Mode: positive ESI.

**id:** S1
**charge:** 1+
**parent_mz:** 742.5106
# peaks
125.096:100 C8H13O+
149.096:60 C10H13O+
107.086:56 C8H11+
153.091:45 C9H13O2+
167.107:37 C10H15O2+
123.081:31 C8H11O+
171.102:27 C9H15O3+
265.180:26 C16H25O3+
207.138:17 C13H19O2+
247.169:16 C16H23O2+
109.102:16 C8H13+
135.081:15 C9H11O+
461.326:14 C28H45O5+
95.086:13 C7H11+
109.065:13 C7H9O+
137.096:13 C9H13O+
121.102:12 C9H13+
331.227:11 C21H31O3+
161.133:11 C12H17+
133.101:10 C10H13+
177.127:10 C12H17O+
223.133:10 C13H19O3+
ID: [M+NH4]+ of C40H68O11; best candidate, uncertain: Nigericin, COC1CC(CC2CCC(C)C(C(C)C(=O)O)O2)OC2(OC(C)(C3CCC(C)(C4OC(C5OC(O)(CO)C(C)CC5C)CC4C)O3)CC2C)C1C. RT 350 s.
Ranked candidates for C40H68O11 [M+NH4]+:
Nigericin, COC1CC(CC2CCC(C)C(C(C)C(=O)O)O2)OC2(OC(C)(C3CCC(C)(C4OC(C5OC(O)(CO)C(C)CC5C)CC4C)O3)CC2C)C1C: 0.52
Abierixin, COC1CC(CC(O)CCC(C)C=C(C)C(=O)O)OC2(OC(C)(C3CCC(C)(C4OC(C5OC(O)(CO)C(C)CC5C)CC4C)O3)CC2C)C1C: 0.12
CC1CC(C)C(O)(CO)OC1C1CC(C)C(C2(C)CCC(C3(C)CC(C)C4(OC(CC5CCC(C)C(C(C)C(=O)O)O5)CC(CO)C4C)O3)O2)O1: 0.04
something else: 0.32

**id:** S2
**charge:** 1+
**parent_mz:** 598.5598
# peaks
314.288:100 C19H40NS+
266.284:74 C18H36N+
61.011:62 C2H5S+
95.086:45 C7H11+
297.261:42 C19H37S+
81.071:39 C6H9+
580.549:36 C37H74NOS+ (loss of H2O)
332.298:34 C19H42NOS+
109.102:28 C8H13+
67.055:25 C5H7+
315.272:24 C19H39OS+
70.066:20 C4H8N+
286.257:19 C17H36NS+
83.086:19 C6H11+
97.102:18 C7H13+
69.071:18 C5H9+
123.117:13 C9H15+
238.254:12 C16H32N+
90.038:12 C3H8NS+
598.557:11 C37H76NO2S+ (precursor)
269.230:10 C17H33S+
57.071:9 C4H9+
ID: Ion formula probably C37H76NO2S+. RT 351 s.

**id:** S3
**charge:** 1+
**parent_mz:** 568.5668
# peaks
284.295:100 C18H38NO+
550.556:82 C36H72NO2+ (loss of H2O)
60.045:80 C2H6NO+
266.285:38 C18H36N+
312.326:25 C20H42NO+
95.086:23 C7H11+
81.071:22 C6H9+
568.568:20 C36H74NO3+ (precursor)
300.290:19 C18H38NO2+
282.280:18 C18H36NO+
109.102:15 C8H13+
83.086:13 C6H11+
69.071:13 C5H9+
67.055:12 C5H7+
57.071:12 C4H9+
97.102:11 C7H13+
71.086:10 C5H11+
256.264:9 C16H34NO+
302.307:9 C18H40NO2+
70.066:8 C4H8N+
55.055:7 C4H7+
254.284:6 C17H36N+
ID: Probably Cer 36:0;O2, C36H73NO3, as [M+H]+. RT 352 s.

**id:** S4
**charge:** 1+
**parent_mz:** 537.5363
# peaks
282.279:100 C18H36NO+
281.295:33 C18H37N2+
299.306:24 C18H39N2O+
537.537:4 C34H69N2O2+ (precursor)
ID: [M+H]+ of C34H68N2O2; probably N-[2-(hexadecanoylamino)ethyl]hexadecanamide, CCCCCCCCCCCCCCCC(=O)NCCNC(=O)CCCCCCCCCCCCCCC or a near isomer. Class: Fatty Acyls. RT 353 s.
Ranked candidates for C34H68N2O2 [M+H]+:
N-[2-(hexadecanoylamino)ethyl]hexadecanamide, CCCCCCCCCCCCCCCC(=O)NCCNC(=O)CCCCCCCCCCCCCCC: 0.73
2-hexyl-N-[2-(2-hexyldecanoylamino)ethyl]decanamide, CCCCCCCCC(CCCCCC)C(=O)NCCNC(=O)C(CCCCCC)CCCCCCCC: 0.04
something else: 0.23

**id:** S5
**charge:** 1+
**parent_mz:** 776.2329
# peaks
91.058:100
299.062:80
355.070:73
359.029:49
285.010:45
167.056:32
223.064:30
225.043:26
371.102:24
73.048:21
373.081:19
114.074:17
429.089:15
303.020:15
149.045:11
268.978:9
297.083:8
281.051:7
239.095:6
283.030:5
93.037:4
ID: Reads as siloxane background ion. RT 354 s.

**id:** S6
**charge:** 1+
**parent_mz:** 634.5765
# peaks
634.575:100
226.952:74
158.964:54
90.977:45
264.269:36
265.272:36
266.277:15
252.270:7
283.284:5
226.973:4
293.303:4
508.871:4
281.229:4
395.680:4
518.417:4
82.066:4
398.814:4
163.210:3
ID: Ion formula probably C38H77NNaO4+. Another ion of the same compound would help confirm this. Much of the strong signal is not assigned to this ion. RT 357 s.

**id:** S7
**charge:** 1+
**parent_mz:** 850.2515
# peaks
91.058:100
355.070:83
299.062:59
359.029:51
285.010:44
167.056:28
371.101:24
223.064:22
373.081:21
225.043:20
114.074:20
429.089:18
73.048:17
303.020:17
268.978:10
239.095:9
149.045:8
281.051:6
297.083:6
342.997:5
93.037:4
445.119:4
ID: Reads as siloxane background ion. RT 363 s.

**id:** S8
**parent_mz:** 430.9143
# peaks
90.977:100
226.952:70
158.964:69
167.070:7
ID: Likely salt cluster ion: C6H6O12Na7+. RT 365 s.

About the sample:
Mass spectrometer: Q Exactive
Run type: blank
Study: ApoE KO additional experiments with bile acids
